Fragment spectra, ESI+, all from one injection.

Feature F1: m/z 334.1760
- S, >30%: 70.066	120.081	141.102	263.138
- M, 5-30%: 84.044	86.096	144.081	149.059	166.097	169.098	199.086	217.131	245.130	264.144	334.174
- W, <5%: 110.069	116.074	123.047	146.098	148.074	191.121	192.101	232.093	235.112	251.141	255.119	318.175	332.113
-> [M+H]+ of C17H23N3O4; probably Ala-Pro-Phe, CC(N)C(=O)N1CCCC1C(=O)NC(Cc1ccccc1)C(=O)O or a near isomer. Likely class: Polypeptides. Retention time: 2.8 min.
Fragment ions: 334.174 C17H24N3O4+ precursor; 263.138 C14H19N2O3+ (loss of C3H5NO); 245.130 C14H17N2O2+ (loss of C3H7NO2); 217.131 C13H17N2O+; 199.086 C12H11N2O+; 192.101 C11H14NO2+; 169.098 C8H13N2O2+; 166.097 C8H12N3O+; 149.059 C9H9O2+; 146.098 C10H12N+; 144.081 C10H10N+; 141.102 C7H13N2O+; 120.081 C8H10N+; 86.096 C5H12N+; 84.044 C4H6NO+; 70.066 C4H8N+
Candidates for C17H23N3O4 [M+H]+, with the chance of each: Ala-Pro-Phe, CC(N)C(=O)N1CCCC1C(=O)NC(Cc1ccccc1)C(=O)O 71%; other 29%

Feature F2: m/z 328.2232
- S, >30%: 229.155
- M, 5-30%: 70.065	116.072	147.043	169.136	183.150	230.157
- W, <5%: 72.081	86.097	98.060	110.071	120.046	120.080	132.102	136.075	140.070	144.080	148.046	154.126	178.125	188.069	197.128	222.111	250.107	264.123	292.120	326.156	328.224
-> [M+H]+ of C16H29N3O4; a weak lead is Diprotin B, CC(C)CC(NC(=O)C1CCCN1C(=O)C(N)C(C)C)C(=O)O or something close to it. Retention time: 2.9 min.
Fragment ions: 328.224 C16H30N3O4+ precursor; 229.155 C11H21N2O3+ (loss of C5H9NO); 197.128 C10H17N2O2+; 183.150 C10H19N2O+; 147.043 C9H7O2+; 116.072 C5H10NO2+; 70.065 C4H8N+
Candidates for C16H29N3O4 [M+H]+, with the chance of each: Diprotin B, CC(C)CC(NC(=O)C1CCCN1C(=O)C(N)C(C)C)C(=O)O 29%; CCC(C)C(NC(=O)C1CCCN1C(=O)C(N)C(C)C)C(=O)O 11%; other 60%

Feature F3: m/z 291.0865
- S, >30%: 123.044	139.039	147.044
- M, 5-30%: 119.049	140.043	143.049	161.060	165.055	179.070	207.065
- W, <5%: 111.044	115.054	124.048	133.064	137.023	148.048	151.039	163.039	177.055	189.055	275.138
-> Likely epicatechin, Oc1cc(O)c2c(c1)OC(c1ccc(O)c(O)c1)C(O)C2 (C15H14O6, [M+H]+). Retention time: 2.9 min.
Fragment ions: 207.065 C11H11O4+ (loss of C4H4O2); 189.055 C11H9O3+; 179.070 C10H11O3+; 165.055 C9H9O3+; 161.060 C10H9O2+; 147.044 C9H7O2+; 143.049 C10H7O+; 139.039 C7H7O3+; 123.044 C7H7O2+; 119.049 C8H7O+
Candidates for C15H14O6 [M+H]+, with the chance of each: epicatechin, Oc1cc(O)c2c(c1)OC(c1ccc(O)c(O)c1)C(O)C2 72%; other 28%

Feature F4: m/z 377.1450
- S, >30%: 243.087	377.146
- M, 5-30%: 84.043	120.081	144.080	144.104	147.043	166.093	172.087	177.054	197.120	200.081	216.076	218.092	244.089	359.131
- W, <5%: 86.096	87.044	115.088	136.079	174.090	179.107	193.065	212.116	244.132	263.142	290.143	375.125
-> Likely Riboflavin, Cc1cc2nc3c(=O)[nH]c(=O)nc-3n(CC(O)C(O)C(O)CO)c2cc1C (C17H20N4O6, [M+H]+). Retention time: 3.0 min.
Fragment ions: 377.146 C17H21N4O6+ precursor; 359.131 C17H19N4O5+ (loss of H2O); 244.132 C15H18NO2+; 218.092 C11H12N3O2+; 216.076 C11H10N3O2+; 212.116 C13H14N3+; 200.081 C11H10N3O+; 193.065 C14H9O+; 179.107 C11H15O2+; 177.054 C10H9O3+; 172.087 C10H10N3+; 147.043 C9H7O2+; 144.080 C10H10N+; 120.081 C8H10N+; 87.044 C4H7O2+; 86.096 C5H12N+; 84.043 C4H6NO+
Candidates for C17H20N4O6 [M+H]+, with the chance of each: Riboflavin, Cc1cc2nc3c(=O)[nH]c(=O)nc-3n(CC(O)C(O)C(O)CO)c2cc1C 88%; other 12%

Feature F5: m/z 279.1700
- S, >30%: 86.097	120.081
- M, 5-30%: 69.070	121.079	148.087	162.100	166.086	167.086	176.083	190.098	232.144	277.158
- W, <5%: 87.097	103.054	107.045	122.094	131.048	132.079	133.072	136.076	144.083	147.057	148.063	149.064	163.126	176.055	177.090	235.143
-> [M+H]+ of C15H22N2O3; a weak lead is H-Ile-Phe, CCC(C)C(N)C(=O)NC(Cc1ccccc1)C(=O)O or something close to it. Retention time: 3.1 min.
Fragment ions: 235.143 C13H19N2O2+ (loss of C2H4O); 166.086 C9H12NO2+; 120.081 C8H10N+; 86.097 C5H12N+; 69.070 C5H9+
Candidates for C15H22N2O3 [M+H]+, with the chance of each: H-Leu-Phe-OH, CC(C)CC(N)C(=O)NC(Cc1ccccc1)C(=O)O 26%; H-Ile-Phe, CCC(C)C(N)C(=O)NC(Cc1ccccc1)C(=O)O 26%; 2-(2-aminohexanoylamino)-3-phenylpropanoic acid, CCCCC(N)C(=O)NC(Cc1ccccc1)C(=O)O 3%; other 45%

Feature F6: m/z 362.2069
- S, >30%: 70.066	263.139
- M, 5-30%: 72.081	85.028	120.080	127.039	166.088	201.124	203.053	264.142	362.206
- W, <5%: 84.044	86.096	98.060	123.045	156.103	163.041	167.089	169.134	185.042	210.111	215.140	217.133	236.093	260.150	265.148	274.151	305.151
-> C19H28N3O4+; most likely C19H27N3O4 as [M+H]+. No structure assigned. Retention time: 3.2 min.
Fragment ions: 362.206 C19H28N3O4+ precursor; 263.139 C14H19N2O3+ (loss of C5H9NO); 201.124 C9H17N2O3+; 169.134 C9H17N2O+; 156.103 C8H14NO2+; 127.039 C6H7O3+; 120.080 C8H10N+; 85.028 C4H5O2+; 72.081 C4H10N+; 70.066 C4H8N+
Candidates for C19H27N3O4 [M+H]+, with the chance of each: Val-Pro-Phe, CC(C)C(N)C(=O)N1CCCC1C(=O)NC(Cc1ccccc1)C(=O)O 40%; Val-Phe-Pro, CC(C)C(N)C(=O)NC(Cc1ccccc1)C(=O)N1CCCC1C(=O)O 14%; CC(C)C(N)C(=O)N1CCC(C(=O)NC(C(=O)O)c2ccccc2)CC1 11%; Phe-Pro-Val, CC(C)C(NC(=O)C1CCCN1C(=O)C(N)Cc1ccccc1)C(=O)O 6%; other 29%

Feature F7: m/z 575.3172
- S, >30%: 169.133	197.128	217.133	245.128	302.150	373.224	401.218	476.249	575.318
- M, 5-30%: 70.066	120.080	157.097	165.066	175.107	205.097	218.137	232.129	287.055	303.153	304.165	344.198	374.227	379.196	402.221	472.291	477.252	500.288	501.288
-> [M+H]+ of C28H42N6O7; probably CC(C)C(N)C(=O)N1CCCC1C(=O)NC(Cc1ccccc1)C(=O)NCC(=O)NC(C(=O)NCC(=O)O)C(C)C or a near isomer. Retention time: 3.4 min.
Fragment ions: 575.318 C28H43N6O7+ precursor; 500.288 C26H38N5O5+ (loss of C2H5NO2); 476.249 C23H34N5O6+ (loss of C5H9NO); 472.291 C25H38N5O4+; 344.198 C19H26N3O3+; 245.128 C14H17N2O2+; 232.129 C9H18N3O4+; 217.133 C13H17N2O+; 205.097 C11H13N2O2+; 197.128 C10H17N2O2+; 175.107 C7H15N2O3+; 169.133 C9H17N2O+; 165.066 C8H9N2O2+; 157.097 C7H13N2O2+; 120.080 C8H10N+; 70.066 C4H8N+
Candidates for C28H42N6O7 [M+H]+, with the chance of each: CC(C)C(N)C(=O)N1CCCC1C(=O)NC(Cc1ccccc1)C(=O)NCC(=O)NC(C(=O)NCC(=O)O)C(C)C 77%; other 23%

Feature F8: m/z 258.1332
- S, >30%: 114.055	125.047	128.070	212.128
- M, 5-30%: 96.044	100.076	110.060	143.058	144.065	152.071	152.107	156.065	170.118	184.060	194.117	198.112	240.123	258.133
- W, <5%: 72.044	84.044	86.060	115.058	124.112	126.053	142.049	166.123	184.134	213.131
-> C12H20NO5+; most likely C12H19NO5 as [M+H]+. No structure assigned. Likely class: Carboxylic acids and derivatives. Retention time: 3.5 min.
Fragment ions: 258.133 C12H20NO5+ precursor; 240.123 C12H18NO4+ (loss of H2O); 212.128 C11H18NO3+ (loss of CH2O2); 198.112 C10H16NO3+ (loss of C2H4O2); 194.117 C11H16NO2+ (loss of CH2O2 + H2O); 184.134 C10H18NO2+ (loss of C2H2O3); 184.060 C8H10NO4+ (loss of C4H10O); 170.118 C9H16NO2+ (loss of C3H4O3); 166.123 C10H16NO+ (loss of C2H4O4); 156.065 C7H10NO3+; 152.107 C9H14NO+; 152.071 C8H10NO2+; 144.065 C6H10NO3+; 142.049 C6H8NO3+; 128.070 C6H10NO2+; 114.055 C5H8NO2+; 110.060 C6H8NO+; 100.076 C5H10NO+; 96.044 C5H6NO+

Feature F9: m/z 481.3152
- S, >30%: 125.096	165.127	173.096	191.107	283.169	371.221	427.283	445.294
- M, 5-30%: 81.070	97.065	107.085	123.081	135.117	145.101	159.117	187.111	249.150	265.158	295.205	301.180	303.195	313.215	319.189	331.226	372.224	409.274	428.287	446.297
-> Likely Ecdysterone, CC(C)(O)CCC(O)C(C)(O)C1CCC2(O)C3=CC(=O)C4CC(O)C(O)CC4(C)C3CCC12C (C27H44O7, [M+H]+). Retention time: 3.5 min.
Fragment ions: 445.294 C27H41O5+ (loss of 2 H2O); 427.283 C27H39O4+ (loss of 3 H2O); 409.274 C27H37O3+ (loss of H8O4); 331.226 C21H31O3+; 319.189 C19H27O4+ (*C1CCC2(O)C3=CC(=O)C4CC(O)C(O)CC4(C)C3CCC12C); 303.195 C19H27O3+; 249.150 C15H21O3+; 191.107 C12H15O2+; 187.111 C13H15O+; 173.096 C12H13O+; 165.127 C11H17O+; 159.117 C12H15+; 145.101 C11H13+; 135.117 C10H15+; 125.096 C8H13O+; 123.081 C8H11O+; 107.085 C8H11+; 97.065 C6H9O+; 81.070 C6H9+
Candidates for C27H44O7 [M+H]+, with the chance of each: Ecdysterone, CC(C)(O)CCC(O)C(C)(O)C1CCC2(O)C3=CC(=O)C4CC(O)C(O)CC4(C)C3CCC12C 75%; CC(C)(O)CCC(O)C(C)(O)C1CCC(=O)C23CC(=O)C4CC(O)C(O)CC4(C)C2CCC13C 3%; other 22%

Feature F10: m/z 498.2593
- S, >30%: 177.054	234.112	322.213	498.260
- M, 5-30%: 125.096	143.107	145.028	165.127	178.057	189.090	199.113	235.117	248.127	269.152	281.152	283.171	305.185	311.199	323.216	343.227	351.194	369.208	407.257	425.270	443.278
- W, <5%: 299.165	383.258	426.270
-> Likely Di-feruloyl-spermidine, COc1cc(C=CC(=O)NCCCCNCCCNC(=O)C=Cc2ccc(O)c(OC)c2)ccc1O (C27H35N3O6, [M+H]+). Retention time: 3.5 min.
Fragment ions: 498.260 C27H36N3O6+ precursor; 426.270 C25H36N3O3+ (loss of C2O3); 383.258 C25H35O3+; 343.227 C22H31O3+; 305.185 C17H25N2O3+; 299.165 C19H23O3+; 283.171 C19H23O2+; 269.152 C18H21O2+; 248.127 C14H18NO3+ (*CCCCNC(=O)C=Cc1ccc(O)c(OC)c1); 234.112 C13H16NO3+ (*CCCNC(=O)C=Cc1ccc(O)c(OC)c1); 199.113 C14H15O+; 189.090 C12H13O2+; 177.054 C10H9O3+ feruloyl acylium; 165.127 C11H17O+; 145.028 C9H5O2+; 143.107 C8H15O2+; 125.096 C8H13O+
Candidates for C27H35N3O6 [M+H]+, with the chance of each: Di-feruloyl-spermidine, COc1cc(C=CC(=O)NCCCCNCCCNC(=O)C=Cc2ccc(O)c(OC)c2)ccc1O 78%; COc1cc(C=CC(=O)NCCCCN(CCCN)C(=O)C=Cc2ccc(O)c(OC)c2)ccc1O 6%; COc1cc(C=CC(=O)NCCCN(CCCCN)C(=O)C=Cc2ccc(O)c(OC)c2)ccc1O 6%; COc1cc(C=CC(=O)N(CCCCNCCCN)C(=O)C=Cc2ccc(O)c(OC)c2)ccc1O 4%; other 6%

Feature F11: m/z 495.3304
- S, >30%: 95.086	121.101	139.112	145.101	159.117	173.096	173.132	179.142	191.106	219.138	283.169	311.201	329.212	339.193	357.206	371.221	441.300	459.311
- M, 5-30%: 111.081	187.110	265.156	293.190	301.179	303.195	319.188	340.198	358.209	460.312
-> Tentatively CC(CC(O)C(C)(O)C1CCC2(O)C3=C(CCC12C)C1(C)CC(O)C(O)CC1C(=O)C3)C(C)(C)O (C28H46O7, [M+H]+). Likely class: Steroids and steroid derivatives. Retention time: 3.7 min.
Fragment ions: 459.311 C28H43O5+ (loss of 2 H2O); 441.300 C28H41O4+ (loss of 3 H2O); 319.188 C19H27O4+; 303.195 C19H27O3+; 265.156 C19H21O+; 219.138 C14H19O2+; 191.106 C12H15O2+; 187.110 C13H15O+; 179.142 C12H19O+; 173.132 C13H17+; 173.096 C12H13O+; 159.117 C12H15+; 145.101 C11H13+; 139.112 C9H15O+; 121.101 C9H13+; 111.081 C7H11O+; 95.086 C7H11+
Candidates for C28H46O7 [M+H]+, with the chance of each: CC(CC(O)C(C)(O)C1CCC2(O)C3=C(CCC12C)C1(C)CC(O)C(O)CC1C(=O)C3)C(C)(C)O 56%; Panuosterone, CC(C)C(C)(O)CC(O)C(C)(O)C1CCC2(O)C3=CC(=O)C4CC(O)C(O)CC4(C)C3CCC12C 20%; makisterone B, CC(CO)C(C)CC(O)C(C)(O)C1CCC2(O)C3=CC(=O)C4CC(O)C(O)CC4(C)C3CCC12C 9%; CC(CO)CC(C)C(O)C(C)(O)C1CCC2(O)C3=CC(=O)C4CC(O)C(O)CC4(C)C3CCC12C 4%; other 11%

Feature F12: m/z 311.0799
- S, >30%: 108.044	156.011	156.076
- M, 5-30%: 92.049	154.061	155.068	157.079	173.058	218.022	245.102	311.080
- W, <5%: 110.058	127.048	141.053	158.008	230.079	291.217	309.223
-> Tentatively Sulfadimethoxine, COc1cc(NS(=O)(=O)c2ccc(N)cc2)nc(OC)n1 (C12H14N4O4S, [M+H]+). This scan alone may not settle the call. Retention time: 4.0 min.
Fragment ions: 311.080 C12H15N4O4S+ precursor; 245.102 C12H13N4O2+ (loss of H2O2S); 218.022 C6H8N3O4S+ (loss of C6H7N); 156.076 C6H10N3O2+; 156.011 C6H6NO2S+; 154.061 C6H8N3O2+; 108.044 C6H6NO+; 92.049 C6H6N+
Candidates for C12H14N4O4S [M+H]+, with the chance of each: Sulfadimethoxine, COc1cc(NS(=O)(=O)c2ccc(N)cc2)nc(OC)n1 60%; Sulfadoxine, COc1ncnc(NS(=O)(=O)c2ccc(N)cc2)c1OC 6%; sulphamoprine, COc1cc(OC)nc(NS(=O)(=O)c2ccc(N)cc2)n1 5%; other 29%

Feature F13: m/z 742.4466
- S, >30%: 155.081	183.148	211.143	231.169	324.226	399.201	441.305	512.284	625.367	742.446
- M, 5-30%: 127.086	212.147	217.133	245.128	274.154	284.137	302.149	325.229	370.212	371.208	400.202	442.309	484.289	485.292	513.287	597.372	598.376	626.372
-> [M+H]+ of C38H59N7O8; a weak lead is CCC(C)C(NC(=O)C1CCCN1C(=O)C(Cc1ccccc1)NC(=O)C1CCCN1C(=O)CN)C(=O)NC(CC(C)C)C(=O)NC(C(=O)O)C(C)C or something close to it. Retention time: 4.3 min.
Fragment ions: 742.446 C38H60N7O8+ precursor; 302.149 C16H20N3O3+; 274.154 C15H20N3O2+; 245.128 C14H17N2O2+; 231.169 C11H23N2O3+; 217.133 C13H17N2O+; 211.143 C11H19N2O2+; 183.148 C10H19N2O+; 155.081 C7H11N2O2+; 127.086 C6H11N2O+
Candidates for C38H59N7O8 [M+H]+, with the chance of each: CCC(C)C(NC(=O)C(NC(=O)C1CCCN1C(=O)C(Cc1ccccc1)NC(=O)C1CCCN1C(=O)CN)C(C)CC)C(=O)NC(C(=O)O)C(C)C 30%; CCC(C)C(NC(=O)C1CCCN1C(=O)C(Cc1ccccc1)NC(=O)C1CCCN1C(=O)CN)C(=O)NC(CC(C)C)C(=O)NC(C(=O)O)C(C)C 25%; other 45%

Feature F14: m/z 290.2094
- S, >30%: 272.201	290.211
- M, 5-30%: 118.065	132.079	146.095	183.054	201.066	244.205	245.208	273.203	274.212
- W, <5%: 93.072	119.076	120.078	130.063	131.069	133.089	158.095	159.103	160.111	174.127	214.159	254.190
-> Tentative composition C18H28NO2+. Retention time: 4.5 min.
Fragment ions: 290.211 C18H28NO2+ precursor; 272.201 C18H26NO+ (loss of H2O); 244.205 C17H26N+ (loss of CH2O2); 174.127 C12H16N+; 146.095 C10H12N+; 132.079 C9H10N+; 118.065 C8H8N+

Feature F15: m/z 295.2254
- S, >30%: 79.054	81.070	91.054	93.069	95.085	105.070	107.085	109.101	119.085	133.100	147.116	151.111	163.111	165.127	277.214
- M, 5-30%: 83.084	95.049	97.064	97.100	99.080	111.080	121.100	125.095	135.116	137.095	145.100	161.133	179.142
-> Tentative composition C18H31O3+. Retention time: 4.8 min.
Fragment ions: 277.214 C18H29O2+ (loss of H2O); 179.142 C12H19O+; 165.127 C11H17O+; 163.111 C11H15O+; 161.133 C12H17+; 151.111 C10H15O+; 147.116 C11H15+; 145.100 C11H13+; 137.095 C9H13O+; 135.116 C10H15+; 133.100 C10H13+; 125.095 C8H13O+; 121.100 C9H13+; 119.085 C9H11+; 111.080 C7H11O+; 109.101 C8H13+; 107.085 C8H11+; 105.070 C8H9+; 99.080 C6H11O+; 97.100 C7H13+; 97.064 C6H9O+; 95.085 C7H11+; 95.049 C6H7O+; 93.069 C7H9+; 91.054 C7H7+; 83.084 C6H11+; 81.070 C6H9+; 79.054 C6H7+

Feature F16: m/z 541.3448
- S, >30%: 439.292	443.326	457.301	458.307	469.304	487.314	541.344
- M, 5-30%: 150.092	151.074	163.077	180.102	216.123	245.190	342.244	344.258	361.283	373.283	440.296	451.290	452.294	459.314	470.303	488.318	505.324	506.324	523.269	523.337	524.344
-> C28H49N2O8+; most likely C28H48N2O8 as [M+H]+. No structure assigned. Retention time: 4.9 min.
Fragment ions: 541.344 C28H49N2O8+ precursor; 523.337 C28H47N2O7+ (loss of H2O); 505.324 C28H45N2O6+ (loss of 2 H2O); 487.314 C28H43N2O5+ (loss of 3 H2O); 469.304 C28H41N2O4+ (loss of H8O4); 457.301 C27H41N2O4+ (loss of CH8O4); 451.290 C28H39N2O3+ (loss of H10O5); 443.326 C27H43N2O3+ (loss of CH6O5); 439.292 C27H39N2O3+; 373.283 C23H37N2O2+; 361.283 C22H37N2O2+; 344.258 C22H34NO2+; 245.190 C17H25O+; 216.123 C10H18NO4+; 180.102 C10H14NO2+; 151.074 C9H11O2+; 150.092 C9H12NO+

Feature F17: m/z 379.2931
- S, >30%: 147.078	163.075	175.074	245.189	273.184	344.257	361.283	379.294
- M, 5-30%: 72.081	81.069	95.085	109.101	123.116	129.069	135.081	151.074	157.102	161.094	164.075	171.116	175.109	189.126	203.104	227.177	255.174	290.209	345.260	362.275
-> Tentative composition C22H39N2O3+. This scan alone may not settle the call. Retention time: 5.0 min.
Fragment ions: 379.294 C22H39N2O3+ precursor; 361.283 C22H37N2O2+ (loss of H2O); 344.257 C22H34NO2+ (loss of H2O + NH3); 290.209 C18H28NO2+ (loss of C4H11NO); 245.189 C17H25O+; 203.104 C13H15O2+; 189.126 C13H17O+; 175.109 C12H15O+; 175.074 C11H11O2+; 171.116 C13H15+; 163.075 C10H11O2+; 161.094 C11H13O+; 157.102 C12H13+; 151.074 C9H11O2+; 147.078 C10H11O+; 135.081 C9H11O+; 129.069 C10H9+; 123.116 C9H15+; 109.101 C8H13+; 95.085 C7H11+; 81.069 C6H9+; 72.081 C4H10N+

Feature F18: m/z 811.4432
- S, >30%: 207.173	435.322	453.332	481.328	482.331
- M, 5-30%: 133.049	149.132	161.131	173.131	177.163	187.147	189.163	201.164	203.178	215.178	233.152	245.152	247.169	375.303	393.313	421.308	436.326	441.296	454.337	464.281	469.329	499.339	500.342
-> [M+H]+ of C42H66O15; a weak lead is Esculentoside C, COC(=O)C1(C)CCC2(C(=O)O)CCC3(C)C(=CCC4C5(C)CCC(OC6OCC(OC7OC(CO)C(O)C(O)C7O)C(O)C6O)C(C)(CO)C5CCC43C)C2C1 or something close to it. Retention time: 5.0 min.
Fragment ions: 499.339 C31H47O5+; 481.328 C31H45O4+; 469.329 C30H45O4+; 453.332 C30H45O3+; 441.296 C28H41O4+; 435.322 C30H43O2+; 421.308 C29H41O2+; 393.313 C28H41O+; 375.303 C28H39+; 247.169 C16H23O2+; 245.152 C16H21O2+; 233.152 C15H21O2+; 215.178 C16H23+; 207.173 C14H23O+; 203.178 C15H23+; 201.164 C15H21+; 189.163 C14H21+; 187.147 C14H19+; 177.163 C13H21+; 173.131 C13H17+; 161.131 C12H17+; 149.132 C11H17+; 133.049 C5H9O4+
Candidates for C42H66O15 [M+H]+, with the chance of each: Esculentoside C, COC(=O)C1(C)CCC2(C(=O)O)CCC3(C)C(=CCC4C5(C)CCC(OC6OCC(OC7OC(CO)C(O)C(O)C7O)C(O)C6O)C(C)(CO)C5CCC43C)C2C1 25%; COC(=O)C1(C)CCC2(C(=O)OC3OC(CO)C(O)C(O)C3O)CCC3(C)C(=CCC4C5(C)CCC(OC6OCC(O)C(O)C6O)C(C)(CO)C5CCC43C)C2C1 25%; COC(=O)C1(C)CCC2(C(=O)O)CCC3(C)C(=CCC4C5(C)CCC(OC6OCC(O)C(O)C6OC6OC(CO)C(O)C(O)C6O)C(C)(CO)C5CCC43C)C2C1 7%; other 43%

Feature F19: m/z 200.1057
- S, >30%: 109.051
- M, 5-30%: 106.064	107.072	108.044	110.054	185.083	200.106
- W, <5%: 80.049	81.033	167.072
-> [M+H]+ of C13H13NO; a weak lead is 3-(4-methylanilino)phenol, Cc1ccc(Nc2cccc(O)c2)cc1 or something close to it. Retention time: 5.2 min.
Fragment ions: 200.106 C13H14NO+ precursor; 108.044 C6H6NO+ (loss of C7H8); 106.064 C7H8N+ (loss of C6H6O)

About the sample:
Source given for the study: food metagenome
MS platform: maXis
Preparation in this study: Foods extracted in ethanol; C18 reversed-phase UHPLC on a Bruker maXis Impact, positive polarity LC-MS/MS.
Material: food
Dose: 1x dilution
Extract: ethanol
Method: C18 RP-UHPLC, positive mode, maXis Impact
Title: FOOD Project - Plate 1
Tags: Global FoodOmics, plate_1, simple and complex
